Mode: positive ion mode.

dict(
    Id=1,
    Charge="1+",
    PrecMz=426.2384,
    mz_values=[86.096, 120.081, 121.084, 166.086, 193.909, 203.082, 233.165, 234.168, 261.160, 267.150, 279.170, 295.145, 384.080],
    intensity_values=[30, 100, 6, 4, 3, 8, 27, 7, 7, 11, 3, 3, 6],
    label=["C5H12N+", "C8H10N+", "", "", "", "C11H11N2O2+", "C14H21N2O+ (loss of C10H11NO3)", "", "C15H21N2O2+ (loss of C9H11NO2)", "C17H19N2O+ (loss of C7H13NO3)", "", "", ""]
)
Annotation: [M+H]+ of C24H31N3O4; a weak lead is Leu-Phe-Phe, CC(C)CC(N)C(=O)NC(Cc1ccccc1)C(=O)NC(Cc1ccccc1)C(=O)O or something close to it. Confidence 0.53. RT = 197 s.
Chance of each structure for C24H31N3O4 [M+H]+: Phe-Leu-Phe, CC(C)CC(NC(=O)C(N)Cc1ccccc1)C(=O)NC(Cc1ccccc1)C(=O)O (25%); Leu-Phe-Phe, CC(C)CC(N)C(=O)NC(Cc1ccccc1)C(=O)NC(Cc1ccccc1)C(=O)O (14%); Phe-Phe-Leu, CC(C)CC(NC(=O)C(Cc1ccccc1)NC(=O)C(N)Cc1ccccc1)C(=O)O (4%); Phe-Ile-Phe, CCC(C)C(NC(=O)C(N)Cc1ccccc1)C(=O)NC(Cc1ccccc1)C(=O)O (3%); none of these (54%)

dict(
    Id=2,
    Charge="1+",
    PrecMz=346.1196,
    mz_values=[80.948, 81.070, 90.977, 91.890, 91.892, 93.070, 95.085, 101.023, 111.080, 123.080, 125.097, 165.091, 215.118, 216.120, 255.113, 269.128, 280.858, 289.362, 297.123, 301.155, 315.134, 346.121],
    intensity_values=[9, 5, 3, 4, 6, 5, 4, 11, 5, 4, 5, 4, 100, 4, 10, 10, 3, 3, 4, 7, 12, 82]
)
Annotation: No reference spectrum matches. No formula scored well. Fragments with one fitting formula: 125.097 C8H13O+, 101.023 C4H5O3+. RT = 202 s

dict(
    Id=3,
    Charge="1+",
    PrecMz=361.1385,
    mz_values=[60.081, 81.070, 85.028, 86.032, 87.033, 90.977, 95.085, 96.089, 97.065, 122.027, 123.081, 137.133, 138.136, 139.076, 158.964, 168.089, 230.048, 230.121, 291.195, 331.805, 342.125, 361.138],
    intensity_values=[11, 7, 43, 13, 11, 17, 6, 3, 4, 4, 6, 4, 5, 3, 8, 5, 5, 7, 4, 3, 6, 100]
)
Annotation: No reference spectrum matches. No formula scored well. Fragments with one fitting formula: 139.076 C8H11O2+, 137.133 C10H17+, 123.081 C8H11O+, 97.065 C6H9O+, 95.085 C7H11+, 85.028 C4H5O2+, 81.070 C6H9+, 60.081 C3H10N+. RT = 207 s

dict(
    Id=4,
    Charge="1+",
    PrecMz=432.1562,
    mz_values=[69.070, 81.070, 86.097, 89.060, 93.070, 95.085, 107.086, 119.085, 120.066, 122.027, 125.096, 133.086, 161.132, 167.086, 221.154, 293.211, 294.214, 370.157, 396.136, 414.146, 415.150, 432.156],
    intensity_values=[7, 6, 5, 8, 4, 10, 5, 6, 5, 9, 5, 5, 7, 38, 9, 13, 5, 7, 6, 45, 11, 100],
    label=["C5H9+", "C6H9+", "C5H12N+", "", "C7H9+", "C7H11+", "", "C9H11+", "C4H10NO3+", "C6H3FN2+•", "C8H13O+", "", "C12H17+", "C13H11+", "", "", "", "C20H21FN3O3+ (loss of CH2O3)", "C21H19FN3O4+ (loss of 2 H2O)", "C21H21FN3O5+ (loss of H2O)", "", "C21H23FN3O6+ (precursor)"]
)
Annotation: [M+H]+ of C21H22FN3O6; best candidate, uncertain: O=C(O)CCC(=O)N1CCN(c2cc3c(cc2F)c(=O)c(C(=O)O)cn3C2CC2)CC1. A better scan would help confirm this. Confidence 0.62. RT = 208 s.
Chance of each structure for C21H22FN3O6 [M+H]+: O=C(O)CCC(=O)N1CCN(c2cc3c(cc2F)c(=O)c(C(=O)O)cn3C2CC2)CC1 (62%); none of these (38%)

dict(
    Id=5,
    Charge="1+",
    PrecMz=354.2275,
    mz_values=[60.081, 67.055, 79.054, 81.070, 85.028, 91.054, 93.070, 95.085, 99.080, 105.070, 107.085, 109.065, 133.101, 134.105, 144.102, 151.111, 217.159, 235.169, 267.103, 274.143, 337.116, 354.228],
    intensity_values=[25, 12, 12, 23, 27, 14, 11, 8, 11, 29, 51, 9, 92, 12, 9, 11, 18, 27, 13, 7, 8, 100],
    label=["C3H10N+", "C5H7+", "C6H7+", "C6H9+", "C4H5O2+", "C7H7+", "C7H9+", "C7H11+", "C6H11O+", "C8H9+", "C8H11+", "C7H9O+", "C10H13+", "", "C7H14NO2+", "C10H15O+", "C15H21O+ (loss of C4H11NO4)", "C15H23O2+ (loss of C4H9NO3)", "", "C16H20NO3+ (loss of C3H12O2)", "", "C19H32NO5+ (precursor)"]
)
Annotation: Tentative composition C19H32NO5+. Confidence 0.57. RT = 212 s

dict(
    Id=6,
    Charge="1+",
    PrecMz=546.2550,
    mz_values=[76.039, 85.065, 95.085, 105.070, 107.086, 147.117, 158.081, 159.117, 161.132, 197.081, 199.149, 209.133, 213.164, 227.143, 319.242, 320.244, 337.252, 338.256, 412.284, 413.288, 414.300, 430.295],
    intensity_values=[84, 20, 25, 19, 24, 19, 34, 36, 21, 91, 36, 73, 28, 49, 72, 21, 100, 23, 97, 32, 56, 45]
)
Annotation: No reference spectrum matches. No formula scored well. Fragments with one fitting formula: 161.132 C12H17+, 159.117 C12H15+, 158.081 C7H12NO3+, 147.117 C11H15+, 107.086 C8H11+, 105.070 C8H9+, 95.085 C7H11+, 85.065 C5H9O+, 76.039 C2H6NO2+. RT = 216 s

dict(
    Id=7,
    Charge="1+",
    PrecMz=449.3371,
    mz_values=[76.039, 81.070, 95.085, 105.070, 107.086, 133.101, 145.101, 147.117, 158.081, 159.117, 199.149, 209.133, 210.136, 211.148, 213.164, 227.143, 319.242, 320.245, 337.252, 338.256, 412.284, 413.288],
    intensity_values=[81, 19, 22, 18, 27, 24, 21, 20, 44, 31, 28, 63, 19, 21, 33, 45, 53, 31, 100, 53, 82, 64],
    label=["C2H6NO2+", "C6H9+", "C7H11+", "C8H9+", "C8H11+", "C10H13+", "C11H13+", "C11H15+", "C7H12NO3+", "C12H15+", "C15H19+", "C16H17+", "", "C16H19+", "C16H21+", "C16H19O+", "C24H31+ (loss of C2H14N2O4)", "C19H32N2O2+•", "C24H33O+ (loss of C2H12N2O3)", "C19H34N2O3+•", "", ""]
)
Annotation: Tentative composition C26H45N2O4+. Another ion of the same compound would help confirm this. Confidence 0.64. RT = 217 s

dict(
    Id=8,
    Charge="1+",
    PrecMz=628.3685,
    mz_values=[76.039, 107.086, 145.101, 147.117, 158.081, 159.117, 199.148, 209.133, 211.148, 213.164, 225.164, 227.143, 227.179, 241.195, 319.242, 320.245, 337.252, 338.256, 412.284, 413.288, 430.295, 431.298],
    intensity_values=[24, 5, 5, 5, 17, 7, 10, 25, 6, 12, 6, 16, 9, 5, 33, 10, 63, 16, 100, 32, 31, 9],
    label=["C2H6NO2+", "C8H11+", "C11H13+", "C11H15+", "C7H12NO3+", "C12H15+", "C15H19+", "C16H17+", "C16H19+", "C16H21+", "C17H21+", "C16H19O+", "C17H23+", "C18H25+", "C24H31+", "", "C24H33O+", "", "", "", "C26H40NO4+ (loss of C6H14O7)", ""]
)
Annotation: Likely formula C32H53NO11 ([M+H]+, ion C32H54NO11+). Likely class: Steroids and steroid derivatives. Confidence 0.96. RT = 219 s.
Chance of each structure for C32H53NO11 [M+H]+: CC(CCC(=O)NCC(=O)O)C1CCC2C3C(O)CC4CC(OC5OC(CO)C(O)C(O)C5O)CCC4(C)C3CC(O)C12C (in silico) (18%); none of these (82%)

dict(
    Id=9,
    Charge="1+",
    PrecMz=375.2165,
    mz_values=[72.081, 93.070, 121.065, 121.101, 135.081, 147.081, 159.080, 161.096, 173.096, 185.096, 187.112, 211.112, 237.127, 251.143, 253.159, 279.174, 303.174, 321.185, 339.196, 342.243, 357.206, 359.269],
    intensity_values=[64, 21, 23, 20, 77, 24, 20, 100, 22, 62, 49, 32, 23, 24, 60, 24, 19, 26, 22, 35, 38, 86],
    label=["", "C7H9+", "C8H9O+", "C9H13+", "C9H11O+", "C10H11O+", "C11H11O+", "C11H13O+", "C12H13O+", "C13H13O+ (loss of C9H18O4)", "C13H15O+ (loss of C9H16O4)", "C15H15O+ (loss of C7H16O4)", "", "", "C18H21O+ (loss of C4H10O4)", "C20H23O+ (loss of C2H8O4)", "C22H23O+ (loss of H8O4)", "C22H25O2+ (loss of 3 H2O)", "C22H27O3+ (loss of 2 H2O)", "", "C22H29O4+ (loss of H2O)", ""]
)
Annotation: [M+H]+ of C22H30O5; probably methylprednisolone, CC1CC2C(C(O)CC3(C)C2CCC3(O)C(=O)CO)C2(C)C=CC(=O)C=C12 or a near isomer. Likely class: Steroids and steroid derivatives. Confidence 0.72. RT = 223 s.
Chance of each structure for C22H30O5 [M+H]+: methylprednisolone, CC1CC2C(C(O)CC3(C)C2CCC3(O)C(=O)CO)C2(C)C=CC(=O)C=C12 (30%); C=C1CC2(C)C(=CC1=O)CCC1C2C(O)CC2(C)C1CCC2(O)C(=O)CO (12%); CC1=CC(=O)C=C2CCC3C(C(O)CC4(C)C3CCC4(O)C(=O)CO)C12C (6%); none of these (52%)

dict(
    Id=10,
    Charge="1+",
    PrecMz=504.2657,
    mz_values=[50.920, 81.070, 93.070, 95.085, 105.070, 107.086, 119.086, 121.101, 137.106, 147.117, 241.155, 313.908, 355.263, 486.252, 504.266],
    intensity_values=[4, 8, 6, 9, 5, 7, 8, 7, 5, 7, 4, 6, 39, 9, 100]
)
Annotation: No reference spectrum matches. Tentative formulas, best first: C31H39NO3P+ 0.23. Fragments with one fitting formula: 147.117 C11H15+, 121.101 C9H13+, 119.086 C9H11+, 107.086 C8H11+, 105.070 C8H9+, 95.085 C7H11+, 93.070 C7H9+, 81.070 C6H9+. RT = 237 s

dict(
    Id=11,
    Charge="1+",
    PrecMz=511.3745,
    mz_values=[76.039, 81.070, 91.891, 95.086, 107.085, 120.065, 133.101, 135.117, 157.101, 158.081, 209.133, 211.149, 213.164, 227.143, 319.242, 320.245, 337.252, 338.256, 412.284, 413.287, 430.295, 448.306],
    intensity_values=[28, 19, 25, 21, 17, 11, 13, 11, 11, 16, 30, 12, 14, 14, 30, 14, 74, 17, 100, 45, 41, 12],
    label=["C2H6NO2+", "C6H9+", "", "C7H11+", "C8H11+", "C4H10NO3+", "C10H13+", "C10H15+", "C12H13+", "C7H12NO3+", "C16H17+", "C16H19+", "C16H21+", "C16H19O+", "", "", "", "", "C26H38NO3+ (loss of C2H13NO3)", "", "C26H40NO4+ (loss of C2H11NO2)", "C26H42NO5+ (loss of C2H9NO)"]
)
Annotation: Likely formula C28H47NO6 ([M+NH4]+, ion C28H51N2O6+). A better scan would help confirm this. Confidence 0.77. RT = 237 s.
Chance of each structure for C28H47NO6 [M+NH4]+: CCOC(=O)CNC(=O)CCC(C)C1CCC2C3C(O)CC4CC(O)CCC4(C)C3CC(O)C12C (29%); none of these (71%)

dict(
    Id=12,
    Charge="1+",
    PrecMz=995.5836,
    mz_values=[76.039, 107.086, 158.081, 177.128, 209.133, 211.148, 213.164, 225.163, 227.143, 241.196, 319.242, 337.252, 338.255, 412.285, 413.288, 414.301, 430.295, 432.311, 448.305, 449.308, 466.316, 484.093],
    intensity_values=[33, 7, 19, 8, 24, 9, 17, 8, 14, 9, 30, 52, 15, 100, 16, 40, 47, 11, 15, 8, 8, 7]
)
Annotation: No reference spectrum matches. No formula scored well. Fragments with one fitting formula: 158.081 C7H12NO3+, 107.086 C8H11+, 76.039 C2H6NO2+. RT = 237 s

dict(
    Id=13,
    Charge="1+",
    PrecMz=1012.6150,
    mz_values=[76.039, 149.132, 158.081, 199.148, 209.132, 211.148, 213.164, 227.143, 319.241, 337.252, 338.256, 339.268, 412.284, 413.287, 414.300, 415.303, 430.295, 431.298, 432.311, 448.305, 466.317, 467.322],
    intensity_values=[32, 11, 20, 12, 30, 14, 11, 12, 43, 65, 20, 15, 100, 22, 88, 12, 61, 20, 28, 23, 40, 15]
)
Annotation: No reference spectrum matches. No formula scored well. Fragments with one fitting formula: 158.081 C7H12NO3+, 149.132 C11H17+, 76.039 C2H6NO2+. RT = 238 s

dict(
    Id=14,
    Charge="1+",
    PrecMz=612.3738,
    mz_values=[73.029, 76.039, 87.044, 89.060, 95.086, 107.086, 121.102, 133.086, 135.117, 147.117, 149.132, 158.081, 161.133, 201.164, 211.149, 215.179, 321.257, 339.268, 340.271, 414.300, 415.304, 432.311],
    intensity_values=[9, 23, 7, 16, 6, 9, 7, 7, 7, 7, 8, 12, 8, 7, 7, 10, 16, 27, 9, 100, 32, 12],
    label=["C3H5O2+", "C2H6NO2+", "C4H7O2+", "C4H9O2+", "C7H11+", "C8H11+", "C9H13+", "C6H13O3+", "C10H15+", "C11H15+", "C11H17+", "C7H12NO3+", "C12H17+", "C15H21+", "C16H19+", "C16H23+", "C24H33+", "C24H35O+", "", "C26H40NO3+ (loss of C6H14O7)", "", "C26H42NO4+ (loss of C6H12O6)"]
)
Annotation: Likely formula C32H53NO10 ([M+H]+, ion C32H54NO10+). Confidence 0.84. RT = 239 s.
Chance of each structure for C32H53NO10 [M+H]+: CC(CCC(=O)NCC(=O)O)C1CCC2C3C(O)CC4CC(OC5OC(CO)C(O)C(O)C5O)CCC4(C)C3CCC12C (in silico) (8%); CC(CCC(=O)NCC(=O)O)C1CCC2C3CCC4CC(OC5OC(CO)C(O)C(O)C5O)CCC4(C)C3CC(O)C12C (5%); none of these (87%)

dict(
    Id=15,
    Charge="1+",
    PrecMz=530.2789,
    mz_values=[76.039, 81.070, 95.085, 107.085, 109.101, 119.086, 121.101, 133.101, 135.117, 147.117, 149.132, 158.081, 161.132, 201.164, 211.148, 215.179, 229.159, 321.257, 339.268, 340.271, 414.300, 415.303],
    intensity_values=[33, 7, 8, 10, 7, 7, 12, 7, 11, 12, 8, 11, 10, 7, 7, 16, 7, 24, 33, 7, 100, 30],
    label=["C2H6NO2+", "C6H9+", "C7H11+", "C8H11+", "C8H13+", "C9H11+", "C9H13+", "C10H13+", "C10H15+", "C11H15+", "C11H17+", "C7H12NO3+", "C12H17+", "C15H21+", "C16H19+", "C16H23+", "C16H21O+", "C24H33+", "C24H35O+ (loss of C2H9NO7S)", "", "", ""]
)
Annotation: The ion is C26H44NO8S+. Confidence 0.93. RT = 240 s

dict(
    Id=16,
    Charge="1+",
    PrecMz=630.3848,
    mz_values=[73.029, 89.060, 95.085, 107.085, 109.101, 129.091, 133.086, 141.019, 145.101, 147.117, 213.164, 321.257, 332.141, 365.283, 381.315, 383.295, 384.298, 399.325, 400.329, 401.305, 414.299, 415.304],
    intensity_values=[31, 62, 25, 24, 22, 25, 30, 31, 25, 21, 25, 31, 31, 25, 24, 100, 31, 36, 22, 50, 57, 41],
    label=["C3H5O2+", "C4H9O2+", "C7H11+", "C8H11+", "C8H13+", "C7H13O2+", "C6H13O3+", "C6H5O4+", "C11H13+", "C11H15+", "C16H21+", "C24H33+", "C22H20O3+•", "", "", "", "", "", "", "C26H41O3+", "", ""]
)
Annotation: Tentative composition C32H56NO11+. Confidence 0.58. RT = 242 s

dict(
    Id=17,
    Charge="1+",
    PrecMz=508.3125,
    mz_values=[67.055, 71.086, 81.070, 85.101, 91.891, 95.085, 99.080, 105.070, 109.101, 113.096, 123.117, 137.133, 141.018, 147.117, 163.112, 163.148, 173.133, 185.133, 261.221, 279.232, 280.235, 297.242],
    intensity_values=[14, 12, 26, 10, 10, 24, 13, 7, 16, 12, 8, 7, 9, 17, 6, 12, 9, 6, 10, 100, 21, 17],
    label=["C5H7+", "C5H11+", "C6H9+", "C6H13+", "", "C7H11+", "C6H11O+", "C8H9+", "C8H13+", "C7H13O+", "C9H15+", "C10H17+", "C6H5O4+", "C11H15+", "C11H15O+", "C12H19+", "C13H17+", "C14H17+", "C18H29O+", "C18H31O2+", "", "C18H33O3+"]
)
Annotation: Likely formula C24H42O10 ([M+NH4]+, ion C24H46NO10+). A better scan would help confirm this. Confidence 0.75. RT = 246 s.
Chance of each structure for C24H42O10 [M+NH4]+: 12-Hydroxy-13-O-glucuronoside-octadec-9Z-enoate, CCCCCC(O)C(CC=CCCCCCCCC(=O)O)OC1OC(C(=O)O)C(O)C(O)C1O (8%); 12-O-Glucuronoside-13-hydroxyoctadec-9Z-enoate, CCCCCC(OC1OC(C(=O)O)C(O)C(O)C1O)C(O)CC=CCCCCCCCC(=O)O (8%); 9-Hydroxy-10-O-glucuronoside-12Z-octadecenoate, CCCCCC=CCC(OC1OC(C(=O)O)C(O)C(O)C1O)C(O)CCCCCCCC(=O)O (4%); 10-Hydroxy-octadec-12Z-enoate-9-glucuronide, CCCCCC=CCC(O)C(CCCCCCCC(=O)O)OC1OC(C(=O)O)C(O)C(O)C1O (3%); none of these (77%)

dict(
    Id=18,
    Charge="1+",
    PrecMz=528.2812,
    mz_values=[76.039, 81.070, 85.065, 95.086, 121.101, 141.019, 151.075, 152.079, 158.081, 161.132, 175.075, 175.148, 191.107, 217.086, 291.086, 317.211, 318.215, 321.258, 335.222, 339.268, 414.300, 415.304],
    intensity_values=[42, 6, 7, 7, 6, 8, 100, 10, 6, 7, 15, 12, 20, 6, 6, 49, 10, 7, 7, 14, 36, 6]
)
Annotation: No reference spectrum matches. No formula scored well. Fragments with one fitting formula: 161.132 C12H17+, 158.081 C7H12NO3+, 151.075 C9H11O2+, 141.019 C6H5O4+, 121.101 C9H13+, 95.086 C7H11+, 85.065 C5H9O+, 81.070 C6H9+, 76.039 C2H6NO2+. RT = 250 s

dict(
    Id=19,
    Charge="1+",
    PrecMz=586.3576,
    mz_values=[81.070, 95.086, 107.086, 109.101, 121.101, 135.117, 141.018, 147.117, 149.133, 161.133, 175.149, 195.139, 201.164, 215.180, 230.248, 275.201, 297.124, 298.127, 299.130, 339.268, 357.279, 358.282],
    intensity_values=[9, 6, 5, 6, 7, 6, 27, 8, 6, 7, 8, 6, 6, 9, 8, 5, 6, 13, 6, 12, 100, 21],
    label=["C6H9+", "C7H11+", "C8H11+", "C8H13+", "C9H13+", "C10H15+", "C6H5O4+", "C11H15+", "C11H17+", "C12H17+", "C13H19+", "C12H19O2+", "C15H21+", "C16H23+", "C14H32NO+", "C18H27O2+", "", "", "", "", "C24H37O2+", ""]
)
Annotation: [M+NH4]+ of C30H48O10; a weak lead is chenodeoxycholoyl-24-O-(beta-glucuronate), CC(CCC(=O)OC1OC(C(=O)O)C(O)C(O)C1O)C1CCC2C3C(O)CC4CC(O)CCC4(C)C3CCC12C or something close to it. Confidence 0.52. RT = 255 s.
Chance of each structure for C30H48O10 [M+NH4]+: chenodeoxycholoyl-24-O-(beta-glucuronate), CC(CCC(=O)OC1OC(C(=O)O)C(O)C(O)C1O)C1CCC2C3C(O)CC4CC(O)CCC4(C)C3CCC12C (23%); hyodeoxycholate 6-O-(beta-glucuronate), CC(CCC(=O)O)C1CCC2C3CC(OC4OC(C(=O)O)C(O)C(O)C4O)C4CC(O)CCC4(C)C3CCC12C (9%); CC(CCC(=O)O)C1CCC2C3C(O)CC4CC(OC5OC(C(=O)O)C(O)C(O)C5O)CCC4(C)C3CCC12C (7%); deoxycholic acid 3-glucuronide, CC(CCC(=O)O)C1CCC2C3CCC4CC(OC5OC(C(=O)O)C(O)C(O)C5O)CCC4(C)C3CC(O)C12C (5%); deoxycholoyl-24-O-(beta-glucuronate), CC(CCC(=O)OC1OC(C(=O)O)C(O)C(O)C1O)C1CCC2C3CCC4CC(O)CCC4(C)C3CC(O)C12C (4%); none of these (52%)

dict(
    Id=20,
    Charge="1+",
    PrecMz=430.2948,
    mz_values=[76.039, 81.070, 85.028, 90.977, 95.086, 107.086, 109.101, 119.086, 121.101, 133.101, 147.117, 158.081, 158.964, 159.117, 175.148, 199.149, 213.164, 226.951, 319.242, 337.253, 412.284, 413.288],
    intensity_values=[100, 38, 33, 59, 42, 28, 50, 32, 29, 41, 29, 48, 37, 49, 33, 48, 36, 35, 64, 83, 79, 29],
    label=["C2H6NO2+", "C6H9+", "C4H5O2+", "", "C7H11+", "C8H11+", "C8H13+", "C9H11+", "C9H13+", "C10H13+", "C11H15+", "C7H12NO3+", "", "C12H15+", "C13H19+", "C15H19+", "C16H21+", "", "C24H31+ (loss of C2H9NO4)", "C24H33O+ (loss of C2H7NO3)", "C26H38NO3+ (loss of H2O)", ""]
)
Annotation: [M+H-2H2O]+ of C26H43NO6; a weak lead is glycocholic acid, CC(CCC(=O)NCC(=O)O)C1CCC2C3C(O)CC4CC(O)CCC4(C)C3CC(O)C12C or something close to it. Confidence 0.60. RT = 256 s

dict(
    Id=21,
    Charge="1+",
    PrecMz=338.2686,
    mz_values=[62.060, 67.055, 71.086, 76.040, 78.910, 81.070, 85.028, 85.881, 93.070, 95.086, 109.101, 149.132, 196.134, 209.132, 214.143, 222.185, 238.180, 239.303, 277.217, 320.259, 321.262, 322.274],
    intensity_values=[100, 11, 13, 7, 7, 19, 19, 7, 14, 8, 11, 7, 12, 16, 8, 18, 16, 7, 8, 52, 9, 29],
    label=["C2H8NO+", "C5H7+", "C5H11+", "C2H6NO2+", "", "C6H9+", "C4H5O2+", "", "C7H9+", "C7H11+", "C8H13+", "C11H17+ (loss of C9H19NO3)", "C11H18NO2+ (loss of C9H18O)", "", "C11H20NO3+ (loss of C9H16)", "C14H24NO+ (loss of C6H12O2)", "C14H24NO2+ (loss of C6H12O)", "", "C18H29O2+ (loss of C2H7NO)", "C20H34NO2+ (loss of H2O)", "", ""]
)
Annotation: Probably NAE 18:3;O, C20H35NO3, as [M+H]+. Confidence 0.83. RT = 257 s

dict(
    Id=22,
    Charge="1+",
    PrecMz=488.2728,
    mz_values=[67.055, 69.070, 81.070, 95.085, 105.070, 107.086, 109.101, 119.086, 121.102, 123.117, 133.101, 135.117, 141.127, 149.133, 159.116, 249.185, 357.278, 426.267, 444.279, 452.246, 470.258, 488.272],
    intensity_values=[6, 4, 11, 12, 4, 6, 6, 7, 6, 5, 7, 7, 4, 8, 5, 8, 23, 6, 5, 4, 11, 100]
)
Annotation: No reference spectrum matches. Tentative formulas, best first: C30H38N3OS+ 0.35; C24H39N3NaO6+ 0.14. Fragments with one fitting formula: 159.116 C12H15+, 149.133 C11H17+, 141.127 C9H17O+, 135.117 C10H15+, 133.101 C10H13+, 123.117 C9H15+, 121.102 C9H13+, 119.086 C9H11+, 109.101 C8H13+, 107.086 C8H11+, 105.070 C8H9+, 95.085 C7H11+, 81.070 C6H9+, 69.070 C5H9+, 67.055 C5H7+. RT = 262 s

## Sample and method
Organism: Homo sapiens
Acquired on: Q Exactive
Preparation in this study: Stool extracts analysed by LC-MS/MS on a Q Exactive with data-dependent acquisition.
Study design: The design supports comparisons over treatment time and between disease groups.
This injection: clinical group: Crohn's disease; material: feces; time: week 0
Title: Untargeted Metabolomics Samples UCSD
MassIVE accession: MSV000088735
